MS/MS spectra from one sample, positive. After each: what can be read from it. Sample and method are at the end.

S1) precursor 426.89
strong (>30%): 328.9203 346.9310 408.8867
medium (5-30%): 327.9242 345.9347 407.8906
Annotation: Reads as inorganic or metal-containing ion. Confidence 0.80. Retention 5.2 min.

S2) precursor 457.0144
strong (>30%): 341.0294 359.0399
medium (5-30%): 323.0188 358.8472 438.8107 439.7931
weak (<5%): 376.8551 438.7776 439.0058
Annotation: Formula: undetermined. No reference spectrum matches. Retention 5.4 min.

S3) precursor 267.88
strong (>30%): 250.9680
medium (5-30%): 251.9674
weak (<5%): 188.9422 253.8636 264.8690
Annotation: Reads as inorganic or metal-containing ion. Confidence 0.80. Retention 4.8 min.

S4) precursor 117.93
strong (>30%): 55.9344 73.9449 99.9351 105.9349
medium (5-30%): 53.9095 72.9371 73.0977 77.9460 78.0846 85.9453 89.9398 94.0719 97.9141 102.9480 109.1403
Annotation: Reads as inorganic or metal-containing ion. Confidence 0.80. Retention 4.7 min.

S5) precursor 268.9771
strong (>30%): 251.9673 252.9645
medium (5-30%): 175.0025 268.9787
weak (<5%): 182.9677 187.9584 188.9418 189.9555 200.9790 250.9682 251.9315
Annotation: Reads as inorganic or metal-containing ion. Confidence 0.80. Retention 5.3 min.

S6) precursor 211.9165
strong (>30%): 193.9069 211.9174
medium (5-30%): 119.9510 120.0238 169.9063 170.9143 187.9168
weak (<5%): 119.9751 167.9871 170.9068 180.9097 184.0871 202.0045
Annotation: Reads as inorganic or metal-containing ion. Confidence 0.80. Retention 4.6 min.

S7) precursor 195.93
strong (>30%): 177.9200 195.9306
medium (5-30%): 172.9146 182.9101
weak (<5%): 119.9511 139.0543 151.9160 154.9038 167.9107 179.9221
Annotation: Reads as inorganic or metal-containing ion. Confidence 0.80. Retention 5.6 min.

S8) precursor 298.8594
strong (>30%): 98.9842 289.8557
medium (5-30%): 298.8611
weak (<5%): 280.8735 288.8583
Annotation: Reads as inorganic or metal-containing ion. Confidence 0.80. Retention 4.9 min.

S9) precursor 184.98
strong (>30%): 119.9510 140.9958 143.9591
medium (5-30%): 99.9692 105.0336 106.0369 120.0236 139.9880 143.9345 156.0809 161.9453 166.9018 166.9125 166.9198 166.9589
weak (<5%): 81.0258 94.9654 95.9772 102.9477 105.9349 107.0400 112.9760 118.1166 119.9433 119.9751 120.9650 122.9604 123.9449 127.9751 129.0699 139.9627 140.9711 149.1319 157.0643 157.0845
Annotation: Reads as inorganic or metal-containing ion. Confidence 0.80. Retention 4.6 min.

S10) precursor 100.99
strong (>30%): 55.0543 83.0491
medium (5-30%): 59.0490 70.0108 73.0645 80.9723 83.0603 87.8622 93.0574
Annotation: Formula: undetermined. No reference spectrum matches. Retention 5.0 min.

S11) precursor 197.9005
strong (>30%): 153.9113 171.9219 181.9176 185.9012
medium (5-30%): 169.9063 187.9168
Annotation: Reads as inorganic or metal-containing ion. Confidence 0.80. Retention 4.7 min.

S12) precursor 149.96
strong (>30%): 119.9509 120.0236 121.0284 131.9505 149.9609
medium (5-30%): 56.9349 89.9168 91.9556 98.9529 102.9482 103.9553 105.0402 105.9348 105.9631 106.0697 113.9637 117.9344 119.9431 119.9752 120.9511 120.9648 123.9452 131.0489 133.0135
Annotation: Reads as inorganic or metal-containing ion. Confidence 0.80. Retention 4.6 min.

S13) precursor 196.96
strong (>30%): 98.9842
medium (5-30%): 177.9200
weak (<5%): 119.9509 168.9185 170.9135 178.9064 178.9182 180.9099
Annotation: Reads as inorganic or metal-containing ion. Confidence 0.80. Retention 5.9 min.

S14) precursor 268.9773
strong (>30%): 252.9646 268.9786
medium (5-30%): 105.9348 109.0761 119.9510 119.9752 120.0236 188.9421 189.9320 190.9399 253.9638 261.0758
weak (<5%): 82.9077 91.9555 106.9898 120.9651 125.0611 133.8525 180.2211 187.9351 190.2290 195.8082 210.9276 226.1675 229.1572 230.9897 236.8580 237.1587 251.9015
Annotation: Reads as inorganic or metal-containing ion. Confidence 0.80. Retention 4.5 min.

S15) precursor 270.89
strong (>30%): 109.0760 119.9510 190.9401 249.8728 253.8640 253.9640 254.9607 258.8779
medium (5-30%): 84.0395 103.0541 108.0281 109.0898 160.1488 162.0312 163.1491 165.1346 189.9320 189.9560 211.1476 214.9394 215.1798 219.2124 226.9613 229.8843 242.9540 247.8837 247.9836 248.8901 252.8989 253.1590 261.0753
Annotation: Formula: undetermined. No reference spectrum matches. Retention 5.6 min.

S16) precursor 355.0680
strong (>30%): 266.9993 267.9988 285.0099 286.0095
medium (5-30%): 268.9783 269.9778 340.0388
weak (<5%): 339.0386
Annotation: Reads as siloxane background ion. Confidence 0.95. Retention 5.4 min.

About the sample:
Source given for the study: environmental samples
Acquired on: LTQ Orbitrap Velos Pro
Study design: Stream water from hydraulic-fracturing-impacted and unimpacted streams was amended with the biocide DBNPA and incubated in microcosms. The study looks for DBNPA degradation products and brominated by-products over time in biotic and abiotic microcosms.
Preparation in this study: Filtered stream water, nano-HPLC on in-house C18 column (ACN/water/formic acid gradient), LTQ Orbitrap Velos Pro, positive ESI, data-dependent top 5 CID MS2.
This injection: setting: East Elk stream; microcosm type: biotic; time: day 0; material: stream water; treatment: DBNPA biocide; health: hydraulic fracturing unimpacted
Data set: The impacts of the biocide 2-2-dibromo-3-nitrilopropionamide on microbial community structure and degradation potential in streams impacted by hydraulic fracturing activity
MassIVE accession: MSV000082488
